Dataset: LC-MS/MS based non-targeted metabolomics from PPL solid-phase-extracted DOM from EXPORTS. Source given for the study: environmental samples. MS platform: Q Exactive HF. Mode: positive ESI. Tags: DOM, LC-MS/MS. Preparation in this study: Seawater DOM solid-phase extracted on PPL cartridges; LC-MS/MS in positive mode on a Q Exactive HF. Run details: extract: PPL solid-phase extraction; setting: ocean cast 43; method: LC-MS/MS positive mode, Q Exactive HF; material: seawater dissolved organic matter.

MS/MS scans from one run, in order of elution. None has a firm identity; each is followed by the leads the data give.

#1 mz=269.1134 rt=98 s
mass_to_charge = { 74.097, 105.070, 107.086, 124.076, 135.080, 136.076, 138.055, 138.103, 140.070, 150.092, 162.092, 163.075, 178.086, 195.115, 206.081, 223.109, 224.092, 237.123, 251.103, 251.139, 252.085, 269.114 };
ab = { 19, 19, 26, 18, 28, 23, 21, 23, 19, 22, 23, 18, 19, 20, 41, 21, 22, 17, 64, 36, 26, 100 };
annotation = ["C4H12N+", "C8H9+", "C8H11+", "C7H10NO+", "C9H11O+", "C8H10NO+", "C7H8NO2+", "", "C7H10NO2+", "C9H12NO+", "C10H12NO+", "", "", "", "C11H12NO3+", "C11H15N2O3+", "C11H14NO4+", "", "C12H15N2O4+", "", "", "precursor"]
-> C12H17N2O5+; most likely C12H16N2O5 as [M+H]+. No structure assigned. (p = 0.72).
Candidates for C12H16N2O5 [M+H]+, with the chance of each: C=CCC1(C(C)CCC(=O)O)C(=O)NC(=O)NC1=O 0.19; C=CCC1(CCCCC(=O)O)C(=O)NC(=O)NC1=O 0.19; something else 0.62

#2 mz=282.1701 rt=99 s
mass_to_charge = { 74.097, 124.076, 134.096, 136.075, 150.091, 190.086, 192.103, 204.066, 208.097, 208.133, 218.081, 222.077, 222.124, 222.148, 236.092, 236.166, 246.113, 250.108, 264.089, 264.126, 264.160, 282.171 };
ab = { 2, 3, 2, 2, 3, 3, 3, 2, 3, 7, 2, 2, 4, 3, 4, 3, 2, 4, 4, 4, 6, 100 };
annotation = ["C4H12N+", "C7H10NO+", "C9H12N+", "C8H10NO+", "C9H12NO+", "", "C11H14NO2+", "", "C11H14NO3+", "C12H18NO2+", "", "", "", "", "", "C14H22NO2+", "", "", "", "", "C15H22NO3+", "precursor"]
-> C15H24NO4+; most likely C15H23NO4 as [M+H]+. No structure assigned. (p = 0.70).
Candidates for C15H23NO4 [M+H]+, with the chance of each: 11-azaartemisinin, CC1CCC2C(C)C(O)=NC3OC4(C)CCC1C32OO4 0.10; ethyl 4-[bis(2-hydroxypropyl)amino]benzoate, CCOC(=O)c1ccc(N(CC(C)O)CC(C)O)cc1 0.06; CC1CCC2CC(=O)N(C)C3OC4(C)CCC1C23OO4 0.04; something else 0.80

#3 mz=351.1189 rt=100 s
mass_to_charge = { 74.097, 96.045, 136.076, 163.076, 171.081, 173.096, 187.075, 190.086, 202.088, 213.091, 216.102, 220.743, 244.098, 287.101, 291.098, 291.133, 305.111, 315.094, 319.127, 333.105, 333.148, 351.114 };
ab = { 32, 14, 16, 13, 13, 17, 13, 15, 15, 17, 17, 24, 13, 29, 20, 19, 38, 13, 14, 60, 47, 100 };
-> Neutral losses: C2H4O2 to 291.098. Low-mass fragments fit 173.096 C12H13O+, 136.076 C8H10NO+, 96.045 C5H6NO+, 74.097 C4H12N+.

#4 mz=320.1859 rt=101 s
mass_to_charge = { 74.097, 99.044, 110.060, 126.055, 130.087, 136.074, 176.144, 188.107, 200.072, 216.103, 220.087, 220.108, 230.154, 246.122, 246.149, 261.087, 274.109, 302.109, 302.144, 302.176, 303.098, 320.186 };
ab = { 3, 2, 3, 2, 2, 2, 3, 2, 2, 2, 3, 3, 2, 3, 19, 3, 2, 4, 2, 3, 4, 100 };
annotation = ["C4H12N+", "C5H7O2+", "C6H8NO+", "C6H8NO2+", "C6H12NO2+", "", "C12H18N+", "C12H14NO+", "", "C13H14NO2+", "", "", "", "", "C15H20NO2+", "", "", "", "", "C18H24NO3+", "", "precursor"]
-> Best ion formula, uncertain: C18H26NO4+. (p = 0.86)

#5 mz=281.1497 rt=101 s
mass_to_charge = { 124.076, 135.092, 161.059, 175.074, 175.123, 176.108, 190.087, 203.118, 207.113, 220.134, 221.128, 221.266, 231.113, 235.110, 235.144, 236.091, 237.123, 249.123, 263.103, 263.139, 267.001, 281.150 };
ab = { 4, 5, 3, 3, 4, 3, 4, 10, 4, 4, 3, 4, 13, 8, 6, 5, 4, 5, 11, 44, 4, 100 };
annotation = ["C7H10NO+", "C8H11N2+", "C10H9O2+", "", "C11H15N2+", "C11H14NO+", "C11H12NO2+", "C12H15N2O+", "C11H15N2O2+", "C13H18NO2+", "", "", "C13H15N2O2+", "", "", "", "", "", "", "C14H19N2O3+", "", "precursor"]
-> C14H21N2O4+; most likely C14H20N2O4 as [M+H]+. No structure assigned. (p = 0.82)

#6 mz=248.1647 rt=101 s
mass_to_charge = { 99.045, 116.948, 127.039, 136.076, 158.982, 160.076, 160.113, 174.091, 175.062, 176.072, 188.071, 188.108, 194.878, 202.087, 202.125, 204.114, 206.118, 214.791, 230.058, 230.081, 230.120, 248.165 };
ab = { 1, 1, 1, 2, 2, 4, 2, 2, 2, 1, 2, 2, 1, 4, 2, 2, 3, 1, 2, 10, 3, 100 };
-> Best ion formula, uncertain: C15H22NO2+.

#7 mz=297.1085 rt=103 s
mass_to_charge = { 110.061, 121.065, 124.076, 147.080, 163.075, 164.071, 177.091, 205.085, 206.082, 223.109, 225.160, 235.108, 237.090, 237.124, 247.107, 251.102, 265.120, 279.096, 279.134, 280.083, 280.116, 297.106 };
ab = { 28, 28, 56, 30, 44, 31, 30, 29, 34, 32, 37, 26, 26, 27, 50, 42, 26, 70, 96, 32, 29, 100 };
annotation = ["C6H8NO+", "C8H9O+", "C7H10NO+", "C10H11O+", "C10H11O2+", "C9H10NO2+", "C11H13O2+", "", "C11H12NO3+", "C11H15N2O3+", "", "C12H15N2O3+", "", "", "", "", "", "", "", "C13H14NO6+", "", "precursor"]
-> Best ion formula, uncertain: C13H17N2O6+. (p = 0.60)

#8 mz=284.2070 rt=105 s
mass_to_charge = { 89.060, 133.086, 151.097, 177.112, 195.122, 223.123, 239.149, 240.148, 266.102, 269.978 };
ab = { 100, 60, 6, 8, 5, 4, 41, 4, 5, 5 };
annotation = ["C4H9O2+", "C6H13O3+", "C6H15O4+", "", "", "", "C10H23O6+", "", "", ""]
-> Tentatively 3,6,9,12,15-Pentaoxaheptadecan-1-ol, CCOCCOCCOCCOCCOCCO (C12H26O6, [M+NH4]+). Class: Organooxygen compounds. (p = 0.52).
Candidates for C12H26O6 [M+NH4]+, with the chance of each: 3,6,9,12,15-Pentaoxaheptadecan-1-ol, CCOCCOCCOCCOCCOCCO 0.52; something else 0.48

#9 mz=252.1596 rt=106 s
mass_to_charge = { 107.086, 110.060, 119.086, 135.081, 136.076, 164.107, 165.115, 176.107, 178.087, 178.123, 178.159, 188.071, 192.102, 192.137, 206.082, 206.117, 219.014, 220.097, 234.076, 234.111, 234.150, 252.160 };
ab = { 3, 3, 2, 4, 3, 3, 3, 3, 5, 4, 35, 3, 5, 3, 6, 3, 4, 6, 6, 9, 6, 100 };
annotation = ["C8H11+", "C6H8NO+", "C9H11+", "C9H11O+", "C8H10NO+", "C10H14NO+", "", "C11H14NO+", "C10H12NO2+", "C11H16NO+", "C12H20N+", "", "C11H14NO2+", "", "", "", "", "", "", "", "C14H20NO2+", "precursor"]
-> Best ion formula, uncertain: C14H22NO3+. (p = 0.82)

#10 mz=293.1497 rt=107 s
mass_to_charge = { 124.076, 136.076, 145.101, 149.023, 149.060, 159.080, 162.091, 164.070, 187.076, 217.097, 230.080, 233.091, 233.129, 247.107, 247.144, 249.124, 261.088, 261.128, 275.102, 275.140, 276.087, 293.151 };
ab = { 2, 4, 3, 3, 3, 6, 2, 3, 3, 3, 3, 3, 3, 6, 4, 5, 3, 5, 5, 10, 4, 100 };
annotation = ["C7H10NO+", "C8H10NO+", "", "C8H5O3+", "C9H9O2+", "C11H11O+", "C10H12NO+", "C9H10NO2+", "C12H11O2+", "C12H13N2O2+", "", "", "C13H17N2O2+", "", "C14H19N2O2+", "C13H17N2O3+", "", "", "", "C15H19N2O3+", "", "precursor"]
-> C15H21N2O4+; most likely C15H20N2O4 as [M+H]+. No structure assigned. (p = 0.83)

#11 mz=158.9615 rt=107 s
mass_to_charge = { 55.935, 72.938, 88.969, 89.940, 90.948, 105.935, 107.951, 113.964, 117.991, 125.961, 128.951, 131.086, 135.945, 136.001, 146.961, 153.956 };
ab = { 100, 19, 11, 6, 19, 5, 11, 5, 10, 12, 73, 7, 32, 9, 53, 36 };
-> Likely inorganic or metal-containing ion. (p = 0.80)

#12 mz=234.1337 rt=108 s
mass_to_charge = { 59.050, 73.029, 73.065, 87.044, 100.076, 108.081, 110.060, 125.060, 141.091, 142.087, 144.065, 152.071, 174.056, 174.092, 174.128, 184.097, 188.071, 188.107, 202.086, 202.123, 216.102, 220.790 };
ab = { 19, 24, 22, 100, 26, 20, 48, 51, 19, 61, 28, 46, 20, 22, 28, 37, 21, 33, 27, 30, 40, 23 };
annotation = ["C3H7O+", "C3H5O2+", "C4H9O+", "C4H7O2+", "C5H10NO+", "C7H10N+", "C6H8NO+", "C7H9O2+", "C8H13O2+", "C7H12NO2+", "C6H10NO3+", "C8H10NO2+", "", "", "", "C9H14NO3+", "", "", "", "", "", ""]
-> C10H20NO5+; most likely C10H19NO5 as [M+H]+. No structure assigned. (p = 0.79).
Candidates for C10H19NO5 [M+H]+, with the chance of each: N-(4-hydroxy-5,6-dimethoxy-2-methyloxan-3-yl)acetamide, COC1OC(C)C(NC(C)=O)C(O)C1OC 0.28; N-(4-hydroxy-2,5-dimethoxy-6-methyloxan-3-yl)acetamide, COC1OC(C)C(OC)C(O)C1NC(C)=O 0.07; something else 0.65

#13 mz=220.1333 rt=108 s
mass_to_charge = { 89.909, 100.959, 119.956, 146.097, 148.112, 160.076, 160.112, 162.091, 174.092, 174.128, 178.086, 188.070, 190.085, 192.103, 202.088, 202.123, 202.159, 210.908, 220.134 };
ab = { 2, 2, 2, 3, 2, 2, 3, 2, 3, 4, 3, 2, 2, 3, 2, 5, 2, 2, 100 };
annotation = ["", "", "", "C10H12N+", "C10H14N+", "C10H10NO+", "C11H14N+", "", "C11H12NO+", "C12H16N+", "C10H12NO2+", "", "", "C11H14NO2+", "", "C13H16NO+", "", "", "precursor"]
-> C13H18NO2+; most likely C13H17NO2 as [M+H]+. No structure assigned. (p = 0.87).
Candidates for C13H17NO2 [M+H]+, with the chance of each: alminoprofen, C=C(C)CNc1ccc(C(C)C(=O)O)cc1 0.23; Dihydrosecurinine, O=C1CC2=CCC3CC2(O1)C1CCCCN31 0.06; something else 0.71

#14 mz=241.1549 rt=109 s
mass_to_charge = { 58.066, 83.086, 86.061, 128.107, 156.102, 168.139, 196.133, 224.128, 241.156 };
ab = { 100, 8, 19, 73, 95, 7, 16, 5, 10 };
annotation = ["C3H8N+", "C6H11+", "C4H8NO+", "C7H14NO+", "C8H14NO2+", "C10H18NO+", "C11H18NO2+", "C12H18NO3+", "precursor"]
-> C12H21N2O3+; most likely C12H20N2O3 as [M+H]+. No structure assigned. (p = 0.77)

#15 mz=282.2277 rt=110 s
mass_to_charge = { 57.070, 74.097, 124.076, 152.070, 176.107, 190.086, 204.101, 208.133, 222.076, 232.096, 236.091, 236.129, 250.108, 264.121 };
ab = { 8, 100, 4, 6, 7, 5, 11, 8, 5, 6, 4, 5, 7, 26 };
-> Low-mass fragments fit 74.097 C4H12N+, 57.070 C4H9+.

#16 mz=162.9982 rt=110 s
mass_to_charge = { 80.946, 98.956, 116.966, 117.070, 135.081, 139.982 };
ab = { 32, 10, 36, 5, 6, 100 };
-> Likely inorganic or metal-containing ion. A better scan would help confirm this. (p = 0.78)

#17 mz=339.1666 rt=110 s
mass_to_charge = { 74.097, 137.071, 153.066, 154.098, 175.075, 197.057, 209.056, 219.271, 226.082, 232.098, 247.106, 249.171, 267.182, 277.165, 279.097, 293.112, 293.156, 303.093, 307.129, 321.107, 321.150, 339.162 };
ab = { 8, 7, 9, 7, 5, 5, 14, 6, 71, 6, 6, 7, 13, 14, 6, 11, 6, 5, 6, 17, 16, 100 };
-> Low-mass fragments fit 154.098 C7H12N3O+, 153.066 C7H9N2O2+, 137.071 C7H9N2O+, 74.097 C4H12N+. Tentative formulas, best first: C15H23N4O5+ 0.22.

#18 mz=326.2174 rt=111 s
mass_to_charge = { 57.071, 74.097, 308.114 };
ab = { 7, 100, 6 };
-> Low-mass fragments fit 74.097 C4H12N+, 57.071 C4H9+. Tentative formulas, best first: C14H32NO7+ 0.33.

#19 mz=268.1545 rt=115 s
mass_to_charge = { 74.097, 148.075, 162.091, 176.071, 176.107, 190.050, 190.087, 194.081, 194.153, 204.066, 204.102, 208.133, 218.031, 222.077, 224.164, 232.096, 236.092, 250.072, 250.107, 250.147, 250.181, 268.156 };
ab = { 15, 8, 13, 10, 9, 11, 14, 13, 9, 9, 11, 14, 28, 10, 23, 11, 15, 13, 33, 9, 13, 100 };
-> Ion formula C14H22NO4+; adduct and structure open. A better scan would help confirm this.

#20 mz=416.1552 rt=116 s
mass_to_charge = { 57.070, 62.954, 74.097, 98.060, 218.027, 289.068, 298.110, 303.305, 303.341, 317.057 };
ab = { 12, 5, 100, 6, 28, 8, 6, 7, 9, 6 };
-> Low-mass fragments fit 98.060 C5H8NO+, 74.097 C4H12N+, 57.070 C4H9+.

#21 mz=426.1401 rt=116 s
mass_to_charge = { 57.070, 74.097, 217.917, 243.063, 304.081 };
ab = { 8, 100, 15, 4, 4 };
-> Low-mass fragments fit 74.097 C4H12N+, 57.070 C4H9+.

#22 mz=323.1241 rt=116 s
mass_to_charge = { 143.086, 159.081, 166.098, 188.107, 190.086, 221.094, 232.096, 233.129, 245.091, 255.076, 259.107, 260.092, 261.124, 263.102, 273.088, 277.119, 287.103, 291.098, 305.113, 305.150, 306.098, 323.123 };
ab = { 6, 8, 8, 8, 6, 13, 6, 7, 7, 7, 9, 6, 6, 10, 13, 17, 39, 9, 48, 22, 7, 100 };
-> Neutral losses: NH3 to 306.098, CH4O to 291.098, 2 H2O to 287.103, CH2O2 to 277.119. Low-mass fragments fit 166.098 C8H12N3O+, 159.081 C11H11O+, 143.086 C11H11+.
